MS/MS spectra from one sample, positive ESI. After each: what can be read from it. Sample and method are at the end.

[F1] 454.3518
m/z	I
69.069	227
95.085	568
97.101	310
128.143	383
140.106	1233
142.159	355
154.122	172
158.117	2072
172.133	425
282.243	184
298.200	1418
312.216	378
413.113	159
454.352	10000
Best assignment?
Ranked ion formulas (unconfirmed): C26H48NO5+ (78% of fragment height). Under C26H48NO5+: fragment formulas: 312.216 C17H30NO4+, 298.200 C16H28NO4+, 172.133 C9H18NO2+, 158.117 C8H16NO2+, 154.122 C9H16NO+, 142.159 C9H20N+, 140.106 C8H14NO+, 128.143 C8H18N+, 97.101 C7H13+, 95.085 C7H11+, 69.069 C5H9+. Observed at 163 s. CE 35.

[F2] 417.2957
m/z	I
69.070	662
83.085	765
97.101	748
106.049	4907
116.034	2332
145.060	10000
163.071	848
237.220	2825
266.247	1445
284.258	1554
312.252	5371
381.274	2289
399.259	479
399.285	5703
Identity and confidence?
Ion C21H41N2O6+, likely [M+H]+ of C21H40N2O6; structure open. Likely class: Carboxylic acids and derivatives. This scan alone may not settle the call. Observed at 171 s. CE 35.
Structure candidates for C21H40N2O6 [M+H]+, most likely first: 0.12 CCCCCCCCCCCCCC(O)CC(=O)NCC(=O)NC(CO)C(=O)O (in silico) | 0.05 CC(C)CCCCCCCCCCC(O)CC(=O)NCC(=O)NC(CO)C(=O)O (in silico) | 0.83 something else
Assigned peaks: 312.252 C18H34NO3+ loss of C3H7NO3 | 284.258 C17H34NO2+ loss of C4H7NO4 | 266.247 C17H32NO+ loss of C4H9NO5 | 237.220 C16H29O+ loss of C5H12N2O5 | 163.071 C5H11N2O4+ | 145.060 C5H9N2O3+ | 116.034 C4H6NO3+ | 106.049 C3H8NO3+ | 97.101 C7H13+ | 83.085 C6H11+ | 69.070 C5H9+

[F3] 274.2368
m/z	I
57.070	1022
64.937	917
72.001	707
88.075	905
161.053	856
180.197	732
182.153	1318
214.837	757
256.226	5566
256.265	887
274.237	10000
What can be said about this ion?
Tentative composition C15H32NO3+. Observed at 177 s. CE 35.
Structure candidates for C15H31NO3 [M+H]+, most likely first: 0.20 2-methyl-6-nonylpiperidine-3,4,5-triol, CCCCCCCCCC1NC(C)C(O)C(O)C1O | 0.80 something else
Assigned peaks: 274.237 C15H32NO3+ (precursor) | 256.226 C15H30NO2+ loss of H2O | 88.075 C4H10NO+ loss of C11H22O2 | 57.070 C4H9+

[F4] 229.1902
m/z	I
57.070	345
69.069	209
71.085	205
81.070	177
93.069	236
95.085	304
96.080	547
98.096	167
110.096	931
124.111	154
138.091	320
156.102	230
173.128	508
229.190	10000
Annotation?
Ion C12H25N2O2+, likely [M+H]+ of C12H24N2O2; structure open. Observed at 180 s. CE 35.
Assigned peaks: 229.190 C12H25N2O2+ (precursor) | 173.128 C8H17N2O2+ loss of C4H8 | 156.102 C8H14NO2+ loss of C4H11N | 124.111 C8H14N+ loss of C4H11NO2 | 110.096 C7H12N+ loss of C5H13NO2 | 98.096 C6H12N+ loss of C6H13NO2 | 96.080 C6H10N+ loss of C6H15NO2 | 95.085 C7H11+ loss of C5H14N2O2 | 93.069 C7H9+ loss of C5H16N2O2 | 81.070 C6H9+ loss of C6H16N2O2 | 71.085 C5H11+ loss of C7H14N2O2 | 69.069 C5H9+ loss of C7H16N2O2 | 57.070 C4H9+ loss of C8H16N2O2

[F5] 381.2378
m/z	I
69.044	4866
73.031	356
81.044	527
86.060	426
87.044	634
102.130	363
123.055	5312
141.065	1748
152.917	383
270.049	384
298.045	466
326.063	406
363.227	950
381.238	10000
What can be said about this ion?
Losses from the precursor: H2O to 363.227. Ranked ion formulas (unconfirmed): C20H33N2O5+ (71% of fragment height). Top candidate: [M+H]+ of C20H32N2O5. Under C20H33N2O5+: main product ions: 363.227 C20H31N2O4+, 141.065 C6H9N2O2+, 123.055 C6H7N2O+, 87.044 C4H7O2+, 86.060 C4H8NO+, 81.044 C4H5N2+, 69.044 C3H5N2+. Observed at 180 s. CE 35.

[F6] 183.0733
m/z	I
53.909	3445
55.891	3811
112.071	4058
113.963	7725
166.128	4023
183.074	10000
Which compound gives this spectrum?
Composition C6H12N2NaO3+; not identified further. This ion alone may not settle the call. Some main peaks are unassigned, so the spectrum may be mixed. Observed at 188 s. CE 35.

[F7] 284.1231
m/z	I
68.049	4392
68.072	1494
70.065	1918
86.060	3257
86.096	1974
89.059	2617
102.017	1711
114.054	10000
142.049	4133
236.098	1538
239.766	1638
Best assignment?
Ion C12H18N3O5+, likely [M+H]+ of C12H17N3O5; structure open. The spectrum may be mixed. Observed at 191 s. CE 35.
Structure candidates for C12H17N3O5 [M+H]+, most likely first: 0.08 O=CN1CC(O)CC1C(=O)NCC(=O)N1CCCC1=O (in silico) | 0.03 O=C1NCC(=O)N2CC(O)CC2C(=O)N2CC(O)CC12 (in silico) | 0.89 something else
Assigned peaks: 142.049 C6H8NO3+ loss of C6H10N2O2 | 114.054 C5H8NO2+ loss of C7H10N2O3 | 102.017 C3H4NO3+ loss of C9H14N2O2 | 89.059 C4H9O2+ loss of C8H9N3O3 | 86.096 C5H12N+ loss of C7H6N2O5 | 86.060 C4H8NO+ loss of C8H10N2O4 | 70.065 C4H8N+ | 68.049 C4H6N+

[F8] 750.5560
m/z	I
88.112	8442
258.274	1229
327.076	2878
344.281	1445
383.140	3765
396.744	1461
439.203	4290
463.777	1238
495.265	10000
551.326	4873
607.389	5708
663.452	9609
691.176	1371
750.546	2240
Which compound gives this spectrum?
No annotation. Observed at 219 s. CE 35.

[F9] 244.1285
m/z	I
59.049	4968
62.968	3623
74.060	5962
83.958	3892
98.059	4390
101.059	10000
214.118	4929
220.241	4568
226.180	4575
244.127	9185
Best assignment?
Tentative composition C10H18N3O4+. Observed at 226 s. CE 35.
Assigned peaks: 244.127 C10H18N3O4+ (precursor) | 214.118 C9H16N3O3+ loss of CH2O | 101.059 C5H9O2+ loss of C5H9N3O2 | 98.059 C5H8NO+ loss of C5H10N2O3 | 74.060 C3H8NO+ loss of C7H10N2O3 | 59.049 C3H7O+ loss of C7H11N3O3

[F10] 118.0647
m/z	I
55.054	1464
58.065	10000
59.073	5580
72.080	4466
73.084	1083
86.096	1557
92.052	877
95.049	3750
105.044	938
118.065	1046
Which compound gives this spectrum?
Composition C8H8N+; not identified further. The spectrum may be mixed. Observed at 227 s. CE 35.

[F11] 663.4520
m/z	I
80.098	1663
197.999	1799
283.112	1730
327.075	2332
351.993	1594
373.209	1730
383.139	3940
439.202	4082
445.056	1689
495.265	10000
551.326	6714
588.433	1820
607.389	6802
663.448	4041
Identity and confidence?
Likely Tris(2,4-di-tert-butylphenyl)phosphate, CC(C)(C)c1ccc(OP(=O)(Oc2ccc(C(C)(C)C)cc2C(C)(C)C)Oc2ccc(C(C)(C)C)cc2C(C)(C)C)c(C(C)(C)C)c1 or a close isomer (C42H63O4P, [M+H]+). Observed at 227 s. CE 35.
Structure candidates for C42H63O4P [M+H]+, most likely first: 0.37 Tris(2,4-di-tert-butylphenyl)phosphate, CC(C)(C)c1ccc(OP(=O)(Oc2ccc(C(C)(C)C)cc2C(C)(C)C)Oc2ccc(C(C)(C)C)cc2C(C)(C)C)c(C(C)(C)C)c1 | 0.04 tris(3,5-ditert-butylphenyl) phosphate, CC(C)(C)c1cc(OP(=O)(Oc2cc(C(C)(C)C)cc(C(C)(C)C)c2)Oc2cc(C(C)(C)C)cc(C(C)(C)C)c2)cc(C(C)(C)C)c1 | 0.59 something else
Assigned peaks: 663.448 C42H64O4P+ (precursor) | 607.389 C38H56O4P+ loss of C4H8 | 551.326 C34H48O4P+ loss of C8H16 | 495.265 C30H40O4P+ loss of C12H24 | 439.202 C26H32O4P+ | 383.139 C22H24O4P+

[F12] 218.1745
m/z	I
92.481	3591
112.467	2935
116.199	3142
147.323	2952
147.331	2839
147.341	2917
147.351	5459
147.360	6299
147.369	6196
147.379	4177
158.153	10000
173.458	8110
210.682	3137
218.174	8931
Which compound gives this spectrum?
Composition C11H24NO3+; not identified further. This scan alone may not settle the call. Some main peaks are unassigned, so the spectrum may be mixed. Observed at 236 s. CE 35.

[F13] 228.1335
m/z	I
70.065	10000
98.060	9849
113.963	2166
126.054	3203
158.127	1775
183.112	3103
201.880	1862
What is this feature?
Tentative composition C10H18N3O3+. The spectrum may be mixed. Observed at 240 s. CE 35.
Structure candidates for C10H17N3O3 [M+H]+, most likely first: 0.11 NC(=O)CCCNC(=O)C1CCCN1C=O (in silico) | 0.89 something else
Assigned peaks: 183.112 C9H15N2O2+ loss of CH3NO | 126.054 C6H8NO2+ loss of C4H10N2O | 98.060 C5H8NO+ loss of C5H10N2O2 | 70.065 C4H8N+ loss of C6H10N2O3

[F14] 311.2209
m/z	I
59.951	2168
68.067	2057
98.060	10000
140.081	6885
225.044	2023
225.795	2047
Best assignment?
Tentative composition C18H31O4+. This scan alone may not settle the call. Some main peaks are unassigned, so the spectrum may be mixed. Observed at 246 s. CE 35.

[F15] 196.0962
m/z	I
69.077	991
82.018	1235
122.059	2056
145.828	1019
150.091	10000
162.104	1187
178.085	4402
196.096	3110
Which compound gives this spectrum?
[M+H]+ of C10H13NO3; a weak lead is 2-(4-hydroxyanilino)butanoic acid, CCC(Nc1ccc(O)cc1)C(=O)O or something close to it. The spectrum may be mixed. Observed at 254 s. CE 35.
Structure candidates for C10H13NO3 [M+H]+, most likely first: 0.31 2-(4-hydroxyanilino)butanoic acid, CCC(Nc1ccc(O)cc1)C(=O)O | 0.69 something else
Assigned peaks: 196.096 C10H14NO3+ (precursor) | 178.085 C10H12NO2+ loss of H2O | 150.091 C9H12NO+ loss of CH2O2 | 122.059 C7H8NO+ loss of C3H6O2

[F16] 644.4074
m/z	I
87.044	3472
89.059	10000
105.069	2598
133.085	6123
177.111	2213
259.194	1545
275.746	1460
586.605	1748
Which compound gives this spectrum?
Unassigned. The spectrum may be mixed. Observed at 256 s. CE 35.

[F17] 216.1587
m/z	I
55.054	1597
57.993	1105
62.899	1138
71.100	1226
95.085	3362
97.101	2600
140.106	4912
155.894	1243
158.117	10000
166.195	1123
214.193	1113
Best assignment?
Tentatively CC(=O)CC(C)NCCCCCC(=O)O (C11H21NO3, [M+H]+). Observed at 270 s. CE 35.
Structure candidates for C11H21NO3 [M+H]+, most likely first: 0.53 CC(=O)CC(C)NCCCCCC(=O)O | 0.47 something else
Assigned peaks: 158.117 C8H16NO2+ loss of C3H6O | 140.106 C8H14NO+ loss of C3H8O2 | 97.101 C7H13+ loss of C4H9NO3 | 95.085 C7H11+ loss of C4H11NO3 | 55.054 C4H7+ loss of C7H15NO3

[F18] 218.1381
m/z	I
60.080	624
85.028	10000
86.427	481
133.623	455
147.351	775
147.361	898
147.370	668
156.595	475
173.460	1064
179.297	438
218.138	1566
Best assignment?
Composition C10H20NO4+; not identified further. Observed at 296 s. CE 35.
Assigned peaks: 218.138 C10H20NO4+ (precursor) | 85.028 C4H5O2+ loss of C6H15NO2 | 60.080 C3H10N+ loss of C7H10O4

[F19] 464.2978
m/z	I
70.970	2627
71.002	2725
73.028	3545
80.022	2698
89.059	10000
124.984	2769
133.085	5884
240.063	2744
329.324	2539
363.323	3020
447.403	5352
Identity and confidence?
Tentative composition C26H42NO6+. This scan alone may not settle the call. The spectrum may be mixed. Observed at 303 s. CE 35.

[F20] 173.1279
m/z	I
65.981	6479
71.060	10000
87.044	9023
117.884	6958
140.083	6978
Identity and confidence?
Tentative composition C8H17N2O2+. Observed at 320 s. CE 35.
Assigned peaks: 87.044 C4H7O2+ loss of C4H10N2 | 71.060 C3H7N2+ loss of C5H10O2

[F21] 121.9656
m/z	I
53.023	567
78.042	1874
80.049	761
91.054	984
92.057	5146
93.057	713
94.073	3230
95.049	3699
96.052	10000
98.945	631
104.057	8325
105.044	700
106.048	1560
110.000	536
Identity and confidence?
Unknown. The spectrum may be mixed. Observed at 323 s. CE 35.

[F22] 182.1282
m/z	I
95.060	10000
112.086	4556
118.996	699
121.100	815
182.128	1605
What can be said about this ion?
Tentatively histamine-C4:0, CCCC(=O)NCCc1ncc[nH]1 (C9H15N3O, [M+H]+). Observed at 323 s. CE 35.
Structure candidates for C9H15N3O [M+H]+, most likely first: 0.51 histamine-C4:0, CCCC(=O)NCCc1ncc[nH]1 | 0.04 N-[2-(1H-imidazol-2-yl)ethyl]-2-methylpropanamide, CC(C)C(=O)NCCc1ncc[nH]1 | 0.45 something else
Assigned peaks: 182.128 C9H16N3O+ (precursor) | 112.086 C5H10N3+ loss of C4H6O | 95.060 C5H7N2+ loss of C4H9NO

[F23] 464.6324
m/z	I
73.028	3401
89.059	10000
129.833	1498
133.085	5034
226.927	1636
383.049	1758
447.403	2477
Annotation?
Unassigned. Observed at 340 s. CE 35.

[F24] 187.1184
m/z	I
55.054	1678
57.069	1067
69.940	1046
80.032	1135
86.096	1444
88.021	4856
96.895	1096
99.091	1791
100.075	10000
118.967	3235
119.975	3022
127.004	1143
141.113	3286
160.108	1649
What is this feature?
Tentative composition C7H15N4O2+. This spectrum alone may not be enough to confirm it. Observed at 357 s. CE 35.
Assigned peaks: 160.108 C6H14N3O2+ loss of HCN | 141.113 C6H13N4+ loss of CH2O2 | 100.075 C5H10NO+ loss of C2H5N3O | 99.091 C5H11N2+ loss of C2H4N2O2 | 86.096 C5H12N+ loss of C2H3N3O2 | 57.069 C4H9+ loss of C3H6N4O2 | 55.054 C4H7+ loss of C3H8N4O2

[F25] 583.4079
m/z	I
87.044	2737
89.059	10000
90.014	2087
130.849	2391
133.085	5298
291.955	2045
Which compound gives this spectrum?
Unknown. The spectrum may be mixed. Observed at 361 s. CE 35.

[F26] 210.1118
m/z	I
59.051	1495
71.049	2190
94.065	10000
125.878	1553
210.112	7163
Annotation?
Ion C11H16NO3+, likely [M+H]+ of C11H15NO3; structure open. Observed at 380 s. CE 35.
Assigned peaks: 210.112 C11H16NO3+ (precursor) | 94.065 C6H8N+ loss of C5H8O3 | 71.049 C4H7O+ loss of C7H9NO2

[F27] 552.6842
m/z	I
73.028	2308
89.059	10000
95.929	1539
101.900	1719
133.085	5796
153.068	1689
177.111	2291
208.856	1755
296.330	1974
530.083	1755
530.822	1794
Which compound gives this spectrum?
Unassigned. The spectrum may be mixed. Observed at 468 s. CE 35.

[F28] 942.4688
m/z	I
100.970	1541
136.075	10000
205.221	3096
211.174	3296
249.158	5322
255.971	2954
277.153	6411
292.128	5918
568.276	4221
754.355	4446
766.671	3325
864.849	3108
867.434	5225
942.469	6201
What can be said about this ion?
Losses from the precursor: C2H5NO2 to 867.434. Observed at 473 s. CE 35.

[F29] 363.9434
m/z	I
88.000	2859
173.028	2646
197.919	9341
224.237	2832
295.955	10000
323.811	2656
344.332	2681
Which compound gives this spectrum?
Tentative composition C7H9ClKNNaO10+. This ion alone may not settle the call. Observed at 483 s. CE 35.
Assigned peaks: 295.955 C6H8ClKNO8+ loss of CHNaO2 | 197.919 CH2ClKNO6+ loss of C6H7NaO4 | 173.028 C3H9O8+ loss of C4ClKNNaO2

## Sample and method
Sample origin: Homo sapiens
Mass spectrometer: Obitrap ID-X Tribrid
Method: HILIC, positive ESI, metabolomics
Decomposition stage: Skeletonised
Clinical group: deceased body donor
Time: 872 days post-mortem
Material: tibial bone
Project: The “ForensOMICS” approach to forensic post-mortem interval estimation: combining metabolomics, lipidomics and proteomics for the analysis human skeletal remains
